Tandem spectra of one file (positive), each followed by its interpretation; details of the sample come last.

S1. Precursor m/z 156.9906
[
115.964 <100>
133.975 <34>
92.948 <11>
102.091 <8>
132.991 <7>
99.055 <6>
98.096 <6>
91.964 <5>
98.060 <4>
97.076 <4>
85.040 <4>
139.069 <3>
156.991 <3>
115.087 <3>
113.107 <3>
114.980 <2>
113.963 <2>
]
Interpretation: No formula scored well. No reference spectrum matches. It comes off at 172 s.

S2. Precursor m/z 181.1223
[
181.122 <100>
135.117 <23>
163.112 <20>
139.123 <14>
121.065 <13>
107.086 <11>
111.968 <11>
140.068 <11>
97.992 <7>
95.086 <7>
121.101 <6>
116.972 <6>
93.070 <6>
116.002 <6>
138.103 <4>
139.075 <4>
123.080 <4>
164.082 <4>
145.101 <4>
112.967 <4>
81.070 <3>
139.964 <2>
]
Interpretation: C11H17O2+; most likely C11H16O2 as [M+H]+. No structure assigned. It comes off at 105 s.
Fragment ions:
  81.070: C6H9+
  93.070: C7H9+ (C4H8O2 lost)
  95.086: C7H11+ (C4H6O2 lost)
  107.086: C8H11+ (C3H6O2 lost)
  121.065: C8H9O+ (C3H8O lost)
  121.101: C9H13+ (C2H4O2 lost)
  123.080: C8H11O+ (C3H6O lost)
  135.117: C10H15+ (CH2O2 lost)
  139.075: C8H11O2+ (C3H6 lost)
  145.101: C11H13+ (2 H2O lost)
  163.112: C11H15O+ (H2O lost)
  181.122: precursor
Ranked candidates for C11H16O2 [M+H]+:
  0.25 Dihydroactinidiolide, CC1(C)CCCC2(C)OC(=O)C=C12
  0.09 7E,10-undecadien-4-olide, C=CCC=CCCC1CCC(=O)O1
  0.08 5-(but-3-en-1-yl)-3-propylfuran-2(5H)-one, C=CCCC1C=C(CCC)C(=O)O1
  0.04 7-oxatricyclo[4.3.3.01,6]dodecan-8-one, O=C1CC23CCCCC2(CCC3)O1
  0.54 other

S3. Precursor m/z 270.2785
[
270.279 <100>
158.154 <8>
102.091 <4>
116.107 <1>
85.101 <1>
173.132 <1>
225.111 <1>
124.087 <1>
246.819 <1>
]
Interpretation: Tentatively N-octylnonanamide, CCCCCCCCNC(=O)CCCCCCCC or a related isomer (C17H35NO, [M+H]+). Class: Fatty Acyls. It comes off at 161 s.
Fragment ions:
  85.101: C6H13+
  102.091: C5H12NO+
  116.107: C6H14NO+
  158.154: C9H20NO+
  270.279: precursor
Ranked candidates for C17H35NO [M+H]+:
  0.29 N-octylnonanamide, CCCCCCCCNC(=O)CCCCCCCC
  0.08 7-methyl-N-octyloctanamide, CCCCCCCCNC(=O)CCCCCC(C)C
  0.05 N-dodecylpentanamide, CCCCCCCCCCCCNC(=O)CCCC
  0.58 other

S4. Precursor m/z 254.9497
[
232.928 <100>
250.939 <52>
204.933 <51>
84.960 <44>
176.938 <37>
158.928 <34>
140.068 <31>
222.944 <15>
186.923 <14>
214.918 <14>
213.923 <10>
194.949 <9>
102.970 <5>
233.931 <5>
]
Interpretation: Likely inorganic or metal-containing ion. It comes off at 214 s.

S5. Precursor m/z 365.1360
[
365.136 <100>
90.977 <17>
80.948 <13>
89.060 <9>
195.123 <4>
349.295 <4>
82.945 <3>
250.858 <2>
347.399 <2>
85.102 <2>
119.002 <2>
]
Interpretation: No formula scored well. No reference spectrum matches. It comes off at 137 s.

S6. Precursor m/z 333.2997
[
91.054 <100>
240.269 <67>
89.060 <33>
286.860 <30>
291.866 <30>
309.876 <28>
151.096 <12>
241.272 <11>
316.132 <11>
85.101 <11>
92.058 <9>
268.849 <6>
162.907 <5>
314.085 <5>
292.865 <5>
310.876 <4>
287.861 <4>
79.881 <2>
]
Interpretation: C19H41O4+; most likely C19H40O4 as [M+H]+. No structure assigned. It comes off at 158 s.

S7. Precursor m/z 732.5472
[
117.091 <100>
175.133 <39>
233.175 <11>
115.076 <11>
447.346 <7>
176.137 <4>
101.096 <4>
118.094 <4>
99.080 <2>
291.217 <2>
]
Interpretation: Tentatively PPG (12), CC(O)COC(C)COC(C)COC(C)COC(C)COC(C)COC(C)COC(C)COC(C)COC(C)COC(C)COC(C)CO (C36H74O13, [M+NH4]+). Class: Organooxygen compounds. It comes off at 125 s.
Fragment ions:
  115.076: C6H11O2+
  117.091: C6H13O2+
  175.133: C9H19O3+
  233.175: C12H25O4+
Ranked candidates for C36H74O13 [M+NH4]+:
  0.68 PPG (12), CC(O)COC(C)COC(C)COC(C)COC(C)COC(C)COC(C)COC(C)COC(C)COC(C)COC(C)COC(C)CO
  0.05 OCCCOCCCOCCCOCCCOCCCOCCCOCCCOCCCOCCCOCCCOCCCOCCCO
  0.27 other

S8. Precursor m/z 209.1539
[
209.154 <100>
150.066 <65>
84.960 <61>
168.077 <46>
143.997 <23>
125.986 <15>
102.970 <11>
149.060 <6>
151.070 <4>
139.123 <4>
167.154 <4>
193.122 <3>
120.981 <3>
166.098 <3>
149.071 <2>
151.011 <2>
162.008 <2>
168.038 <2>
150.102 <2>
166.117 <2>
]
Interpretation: Ion formula probably C13H21O2+. The call may need more than this one scan. It comes off at 113 s.

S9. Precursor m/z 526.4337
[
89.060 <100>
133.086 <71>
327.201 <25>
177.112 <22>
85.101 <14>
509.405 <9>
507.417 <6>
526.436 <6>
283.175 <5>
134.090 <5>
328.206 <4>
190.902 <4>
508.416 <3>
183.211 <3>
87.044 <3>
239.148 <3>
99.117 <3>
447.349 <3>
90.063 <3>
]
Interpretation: C27H60NO8+; most likely C27H56O8 as [M+NH4]+. No structure assigned. A better scan would help confirm this. It comes off at 153 s.
Fragment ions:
  85.101: C6H13+
  283.175: C12H27O7+
  327.201: C14H31O8+
  509.405: C27H57O8+ (NH3 lost)
  526.436: precursor
Ranked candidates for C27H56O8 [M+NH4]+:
  0.14 CCCCCCCCCCCCCOCCOCCOCCOCCOCCOCCOCCO
  0.07 CCCCCCCCCCCC(C)OCCOCCOCCOCCOCCOCCOCCO (in silico)
  0.79 other

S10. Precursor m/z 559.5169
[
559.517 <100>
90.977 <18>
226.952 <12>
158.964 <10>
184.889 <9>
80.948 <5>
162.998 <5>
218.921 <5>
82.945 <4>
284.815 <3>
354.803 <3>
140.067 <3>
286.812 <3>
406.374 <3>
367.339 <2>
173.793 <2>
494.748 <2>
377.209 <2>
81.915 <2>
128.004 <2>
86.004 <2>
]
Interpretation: Likely inorganic or metal-containing ion. It comes off at 167 s.

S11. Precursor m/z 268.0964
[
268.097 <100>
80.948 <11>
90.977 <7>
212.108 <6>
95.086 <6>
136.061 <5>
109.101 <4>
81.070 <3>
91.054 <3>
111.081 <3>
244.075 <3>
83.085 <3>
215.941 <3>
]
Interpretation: No formula scored well. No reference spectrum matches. It comes off at 119 s.

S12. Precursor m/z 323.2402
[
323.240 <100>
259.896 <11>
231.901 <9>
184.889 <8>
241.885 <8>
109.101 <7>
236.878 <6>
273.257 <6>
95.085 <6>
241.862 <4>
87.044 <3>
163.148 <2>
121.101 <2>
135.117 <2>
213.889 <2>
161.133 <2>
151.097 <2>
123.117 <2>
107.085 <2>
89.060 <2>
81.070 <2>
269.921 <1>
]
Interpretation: No formula scored well. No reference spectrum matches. It comes off at 156 s.

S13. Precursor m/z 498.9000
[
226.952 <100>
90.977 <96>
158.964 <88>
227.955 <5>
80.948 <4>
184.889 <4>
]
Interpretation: Reads as salt cluster ion (C7H3O10F6Na6+). It comes off at 169 s.

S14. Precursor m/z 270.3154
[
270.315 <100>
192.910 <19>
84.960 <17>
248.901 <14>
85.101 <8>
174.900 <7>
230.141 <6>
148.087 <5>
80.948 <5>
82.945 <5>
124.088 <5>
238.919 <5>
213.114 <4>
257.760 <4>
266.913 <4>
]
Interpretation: Ion formula C18H40N+; adduct and structure open. It comes off at 183 s.

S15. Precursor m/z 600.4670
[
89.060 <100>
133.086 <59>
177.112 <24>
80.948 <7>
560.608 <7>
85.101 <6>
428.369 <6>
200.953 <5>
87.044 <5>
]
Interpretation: [M+NH4]+ of C30H62O10; probably Polidocanol, CCCCCCCCCCCCOCCOCCOCCOCCOCCOCCOCCOCCOCCO or a near isomer. Class: Organooxygen compounds. It comes off at 148 s.
Fragment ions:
  85.101: C6H13+
  87.044: C4H7O2+
  89.060: C4H9O2+
  133.086: C6H13O3+
  177.112: C8H17O4+
Ranked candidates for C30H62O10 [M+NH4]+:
  0.84 Polidocanol, CCCCCCCCCCCCOCCOCCOCCOCCOCCOCCOCCOCCOCCO
  0.16 other

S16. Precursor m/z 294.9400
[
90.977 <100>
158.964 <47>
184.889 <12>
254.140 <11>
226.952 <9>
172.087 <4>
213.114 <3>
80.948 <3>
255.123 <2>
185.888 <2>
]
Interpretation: Likely inorganic or metal-containing ion. It comes off at 169 s.

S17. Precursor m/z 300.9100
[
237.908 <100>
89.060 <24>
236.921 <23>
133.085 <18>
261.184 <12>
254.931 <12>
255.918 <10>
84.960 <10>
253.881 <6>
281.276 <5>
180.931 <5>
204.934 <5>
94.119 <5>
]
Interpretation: Likely inorganic or metal-containing ion. It comes off at 206 s.

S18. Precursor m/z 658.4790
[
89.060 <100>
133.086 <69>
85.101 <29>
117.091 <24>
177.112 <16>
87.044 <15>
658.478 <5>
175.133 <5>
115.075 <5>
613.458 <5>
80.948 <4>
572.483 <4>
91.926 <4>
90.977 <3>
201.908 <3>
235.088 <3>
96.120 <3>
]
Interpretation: No formula scored well. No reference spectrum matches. It comes off at 149 s.

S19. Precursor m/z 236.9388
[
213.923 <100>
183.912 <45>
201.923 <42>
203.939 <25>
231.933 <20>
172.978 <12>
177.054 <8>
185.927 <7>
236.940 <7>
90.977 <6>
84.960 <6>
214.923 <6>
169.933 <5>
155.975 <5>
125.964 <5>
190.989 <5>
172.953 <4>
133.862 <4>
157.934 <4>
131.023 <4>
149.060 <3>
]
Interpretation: Likely inorganic or metal-containing ion. It comes off at 208 s.

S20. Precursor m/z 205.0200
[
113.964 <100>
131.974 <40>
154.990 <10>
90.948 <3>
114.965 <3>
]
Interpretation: Likely inorganic or metal-containing ion. It comes off at 184 s.

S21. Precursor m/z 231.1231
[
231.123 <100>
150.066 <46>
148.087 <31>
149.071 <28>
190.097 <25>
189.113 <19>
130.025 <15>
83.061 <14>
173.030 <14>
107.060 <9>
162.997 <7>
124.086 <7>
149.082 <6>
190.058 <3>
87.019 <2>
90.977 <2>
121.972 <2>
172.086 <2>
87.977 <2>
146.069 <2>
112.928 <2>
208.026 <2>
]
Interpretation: Ion formula C12H15N4O+; adduct and structure open. A better scan would help confirm this. It comes off at 135 s.
Fragment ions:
  83.061: C4H7N2+
  107.060: C6H7N2+
  124.086: C6H10N3+
  148.087: C8H10N3+ (C4H5NO lost)
  149.071: C8H9N2O+ (C4H6N2 lost)
  149.082: C7H9N4+ (C5H6O lost)
  150.066: C7H8N3O+ (C5H7N lost)
  189.113: C10H13N4+ (C2H2O lost)
  190.097: C10H12N3O+ (C2H3N lost)
  231.123: precursor

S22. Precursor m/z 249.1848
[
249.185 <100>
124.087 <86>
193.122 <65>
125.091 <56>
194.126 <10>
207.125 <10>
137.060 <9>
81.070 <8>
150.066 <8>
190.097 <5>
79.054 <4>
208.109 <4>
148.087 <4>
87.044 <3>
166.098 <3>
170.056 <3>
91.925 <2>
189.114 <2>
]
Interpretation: Mass differences fit C4H8 to 193.122. No formula scored well. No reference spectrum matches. It comes off at 136 s.

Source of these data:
Mass spectrometer: Q Exactive
Run details: run type: blank
Title: ONR MouseStudy
Repository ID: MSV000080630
